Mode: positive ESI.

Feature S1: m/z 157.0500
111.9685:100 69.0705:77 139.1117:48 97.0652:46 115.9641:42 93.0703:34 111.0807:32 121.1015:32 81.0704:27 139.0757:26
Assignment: Ion formula probably C7H9O4+. The call may need more than this one scan. Much of the strong signal is not assigned to this ion. RT = 0.4 min

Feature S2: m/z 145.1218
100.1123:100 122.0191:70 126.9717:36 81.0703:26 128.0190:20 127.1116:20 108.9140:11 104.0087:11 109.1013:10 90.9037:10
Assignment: Ion C8H17O2+, likely [M+H]+ of C8H16O2; structure open. Much of the strong signal is not assigned to this ion. RT = 0.4 min

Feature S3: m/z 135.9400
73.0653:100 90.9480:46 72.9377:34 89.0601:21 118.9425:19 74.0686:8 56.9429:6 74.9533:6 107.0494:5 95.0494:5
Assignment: Formula: undetermined. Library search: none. RT = 0.5 min

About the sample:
The study covers: Bacteria, Fungi
Acquired on: Q Exactive Plus
Run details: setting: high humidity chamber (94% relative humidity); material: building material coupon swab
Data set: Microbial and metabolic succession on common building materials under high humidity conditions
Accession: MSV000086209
